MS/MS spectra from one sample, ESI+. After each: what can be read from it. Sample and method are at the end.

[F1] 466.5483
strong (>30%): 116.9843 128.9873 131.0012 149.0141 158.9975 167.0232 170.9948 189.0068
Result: Reads as inorganic or metal-containing ion. This scan alone may not settle the call. Estimated probability 0.57. RT 0.1 min.

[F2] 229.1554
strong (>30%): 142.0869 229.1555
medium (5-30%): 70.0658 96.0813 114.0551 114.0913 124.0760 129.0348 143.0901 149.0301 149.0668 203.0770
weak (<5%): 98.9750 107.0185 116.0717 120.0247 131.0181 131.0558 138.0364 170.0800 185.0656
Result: Tentatively Tmap, CC(C(=O)N1CCCC1C(=O)[O-])[N+](C)(C)C (C11H21N2O3, [M]+). Estimated probability 0.58. RT 0.4 min.
Peak assignments: 229.1555 precursor; 142.0869 C7H12NO2+ (C4H9NO lost); 124.0760 C7H10NO+; 114.0913 C6H12NO+; 114.0551 C5H8NO2+; 96.0813 C6H10N+; 70.0658 C4H8N+
Candidates for C11H20N2O3 [M]+, with the chance of each: Tmap, CC(C(=O)N1CCCC1C(=O)[O-])[N+](C)(C)C, p=58%; something else, p=42%

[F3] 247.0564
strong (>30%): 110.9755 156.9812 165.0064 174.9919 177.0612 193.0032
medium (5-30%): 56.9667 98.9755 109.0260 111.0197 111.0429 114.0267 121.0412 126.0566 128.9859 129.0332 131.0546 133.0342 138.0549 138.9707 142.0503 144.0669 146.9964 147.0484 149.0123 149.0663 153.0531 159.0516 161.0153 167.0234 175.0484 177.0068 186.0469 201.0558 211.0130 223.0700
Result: Low-mass fragments fit 142.0503 C6H8NO3+, 111.0197 C4H3N2O2+. No confident formula. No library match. RT 0.4 min.

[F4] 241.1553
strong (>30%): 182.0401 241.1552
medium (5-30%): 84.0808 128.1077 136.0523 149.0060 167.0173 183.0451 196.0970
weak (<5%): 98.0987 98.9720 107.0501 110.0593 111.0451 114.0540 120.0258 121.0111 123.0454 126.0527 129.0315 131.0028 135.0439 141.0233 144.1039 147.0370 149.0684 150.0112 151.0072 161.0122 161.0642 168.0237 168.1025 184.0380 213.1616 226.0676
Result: Composition C12H21N2O3+; not identified further. This scan alone may not settle the call. RT 0.4 min.

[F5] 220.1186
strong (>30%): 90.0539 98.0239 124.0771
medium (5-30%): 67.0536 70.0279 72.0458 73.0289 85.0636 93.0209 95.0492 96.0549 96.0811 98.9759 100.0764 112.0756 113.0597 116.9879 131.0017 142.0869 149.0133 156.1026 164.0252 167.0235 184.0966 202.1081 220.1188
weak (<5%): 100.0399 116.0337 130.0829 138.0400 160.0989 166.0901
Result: [M+H]+ of C9H17NO5: pantothenic acid, CC(C)(CO)C(O)C(=O)NCCC(=O)O. RT 0.6 min.

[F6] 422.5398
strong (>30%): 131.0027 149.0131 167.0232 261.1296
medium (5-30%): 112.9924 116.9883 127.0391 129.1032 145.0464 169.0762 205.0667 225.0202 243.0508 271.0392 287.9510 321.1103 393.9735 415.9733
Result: Low-mass fragments fit 129.1032 C6H13N2O+, 127.0391 C6H7O3+. No confident formula. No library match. RT 0.7 min.

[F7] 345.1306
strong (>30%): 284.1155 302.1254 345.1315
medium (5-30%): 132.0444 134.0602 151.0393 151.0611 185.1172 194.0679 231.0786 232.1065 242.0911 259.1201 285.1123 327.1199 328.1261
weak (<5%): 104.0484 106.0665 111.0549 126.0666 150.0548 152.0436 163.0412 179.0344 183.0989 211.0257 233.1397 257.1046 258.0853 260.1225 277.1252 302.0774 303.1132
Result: Precursor loses H2O to 327.1199, HNCO to 302.1254. Low-mass fragments fit 126.0666 C5H8N3O+, 111.0549 C5H7N2O+. Ranked ion formulas (unconfirmed): C15H25N2O3S2+ (score 0.09, explains 83%); C15H17N6O4+ (score 0.09, explains 83%). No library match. RT 0.9 min.

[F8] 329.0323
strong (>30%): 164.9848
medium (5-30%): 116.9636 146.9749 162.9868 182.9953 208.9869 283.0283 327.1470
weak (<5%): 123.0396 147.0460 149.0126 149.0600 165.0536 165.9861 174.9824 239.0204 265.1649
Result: Reads as inorganic or metal-containing ion. Estimated probability 0.80. RT 0.9 min.

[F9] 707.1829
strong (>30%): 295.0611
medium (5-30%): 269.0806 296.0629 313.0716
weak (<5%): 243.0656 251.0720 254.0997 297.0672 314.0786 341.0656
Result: Tentatively O=C(OC1CC(O)(C(=O)O)CC(O)C1O)C1=Cc2cc(O)c(O)cc2C(c2ccc(O)c(O)c2)C1C(=O)OC1CC(O)(C(=O)O)CC(O)C1O (C32H34O18, [M+H]+). Estimated probability 0.51. RT 1.1 min.
Peak assignments: 313.0716 C17H13O6+; 295.0611 C17H11O5+; 269.0806 C16H13O4+
Candidates for C32H34O18 [M+H]+, with the chance of each: O=C(OC1CC(O)(C(=O)O)CC(O)C1O)C1=Cc2cc(O)c(O)cc2C(c2ccc(O)c(O)c2)C1C(=O)OC1CC(O)(C(=O)O)CC(O)C1O, p=51%; O=C(C=Cc1cc(O)c2c(c1)C(c1ccc(O)c(O)c1)C(C(=O)OC1CC(O)(C(=O)O)CC(O)C1O)O2)OC1CC(O)(C(=O)O)CC(O)C1O, p=4%; O=C(C=Cc1ccc(O)c2c1C(C(=O)OC1CC(O)(C(=O)O)CC(O)C1O)C(c1ccc(O)c(O)c1)O2)OC1CC(O)(C(=O)O)CC(O)C1O, p=4%; O=C(C=Cc1cc(O)c2c(c1)C(C(=O)OC1CC(O)(C(=O)O)CC(O)C1O)C(c1ccc(O)c(O)c1)O2)OC1CC(O)(C(=O)O)CC(O)C1O, p=3%; something else, p=38%

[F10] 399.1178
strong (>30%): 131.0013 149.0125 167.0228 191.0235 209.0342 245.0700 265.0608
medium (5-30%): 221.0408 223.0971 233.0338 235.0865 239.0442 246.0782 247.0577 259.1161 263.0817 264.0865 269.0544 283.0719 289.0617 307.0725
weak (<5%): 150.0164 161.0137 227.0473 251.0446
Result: Reads as metal adduct ion. Estimated probability 0.59. RT 1.3 min.

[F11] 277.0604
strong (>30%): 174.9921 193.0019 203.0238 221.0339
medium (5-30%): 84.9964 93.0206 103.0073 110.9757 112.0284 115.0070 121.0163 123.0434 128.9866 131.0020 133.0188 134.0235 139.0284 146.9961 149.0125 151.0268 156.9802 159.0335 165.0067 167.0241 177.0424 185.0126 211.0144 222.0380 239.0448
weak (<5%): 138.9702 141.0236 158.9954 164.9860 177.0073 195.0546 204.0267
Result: Reads as metal adduct ion. Estimated probability 0.82. RT 1.5 min.

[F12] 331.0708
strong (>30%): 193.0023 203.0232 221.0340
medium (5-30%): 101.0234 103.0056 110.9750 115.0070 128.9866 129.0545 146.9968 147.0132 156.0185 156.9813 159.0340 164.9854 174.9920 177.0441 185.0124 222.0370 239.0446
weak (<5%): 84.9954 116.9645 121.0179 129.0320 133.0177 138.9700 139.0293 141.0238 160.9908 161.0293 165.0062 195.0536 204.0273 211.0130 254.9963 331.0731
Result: Reads as metal adduct ion. Estimated probability 0.60. RT 1.6 min.

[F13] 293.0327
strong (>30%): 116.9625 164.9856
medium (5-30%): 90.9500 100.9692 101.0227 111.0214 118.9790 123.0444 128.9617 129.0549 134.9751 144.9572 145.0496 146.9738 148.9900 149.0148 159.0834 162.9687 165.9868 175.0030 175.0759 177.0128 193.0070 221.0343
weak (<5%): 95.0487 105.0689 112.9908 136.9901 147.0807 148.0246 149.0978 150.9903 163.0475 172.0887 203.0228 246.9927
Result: Reads as iron adduct ion (FeC9H17O7+). Estimated probability 0.70. RT 1.7 min.

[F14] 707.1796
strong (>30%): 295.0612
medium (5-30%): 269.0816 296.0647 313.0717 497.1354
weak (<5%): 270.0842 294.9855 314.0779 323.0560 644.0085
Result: Tentatively O=C(OC1CC(O)(C(=O)O)CC(O)C1O)C1=Cc2cc(O)c(O)cc2C(c2ccc(O)c(O)c2)C1C(=O)OC1CC(O)(C(=O)O)CC(O)C1O (C32H34O18, [M+H]+). Estimated probability 0.50. RT 1.8 min.
Peak assignments: 313.0717 C17H13O6+; 295.0612 C17H11O5+; 269.0816 C16H13O4+
Candidates for C32H34O18 [M+H]+, with the chance of each: O=C(OC1CC(O)(C(=O)O)CC(O)C1O)C1=Cc2cc(O)c(O)cc2C(c2ccc(O)c(O)c2)C1C(=O)OC1CC(O)(C(=O)O)CC(O)C1O, p=50%; O=C(C=Cc1cc(O)c2c(c1)C(c1ccc(O)c(O)c1)C(C(=O)OC1CC(O)(C(=O)O)CC(O)C1O)O2)OC1CC(O)(C(=O)O)CC(O)C1O, p=4%; O=C(C=Cc1ccc(O)c2c1C(C(=O)OC1CC(O)(C(=O)O)CC(O)C1O)C(c1ccc(O)c(O)c1)O2)OC1CC(O)(C(=O)O)CC(O)C1O, p=4%; O=C(C=Cc1cc(O)c2c(c1)C(C(=O)OC1CC(O)(C(=O)O)CC(O)C1O)C(c1ccc(O)c(O)c1)O2)OC1CC(O)(C(=O)O)CC(O)C1O, p=3%; something else, p=39%

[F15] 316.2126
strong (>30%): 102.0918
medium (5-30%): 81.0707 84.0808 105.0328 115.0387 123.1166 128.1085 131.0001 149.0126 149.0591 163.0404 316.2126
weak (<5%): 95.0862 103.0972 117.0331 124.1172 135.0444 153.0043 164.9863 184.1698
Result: Likely formula C16H29NO5 ([M+H]+, ion C16H30NO5+). Estimated probability 0.87. RT 2.3 min.
Peak assignments: 316.2126 precursor; 123.1166 C9H15+; 115.0387 C5H7O3+; 102.0918 C5H12NO+; 95.0862 C7H11+; 84.0808 C5H10N+; 81.0707 C6H9+
Candidates for C16H29NO5 [M+H]+, with the chance of each: COC(=O)CCC(=O)OCCN1C(C)(C)CC(O)CC1(C)C, p=21%; COC(=O)CCC(=O)OC1CC(C)(C)N(CCO)C(C)(C)C1 (in silico), p=6%; something else, p=73%

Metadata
Source: Malus domestica
Instrument: maXis
Run details: material: apple cider; strain: Fuji; extract: ethanol-water (9:1); method: maXis Impact HD, C18, positive
MassIVE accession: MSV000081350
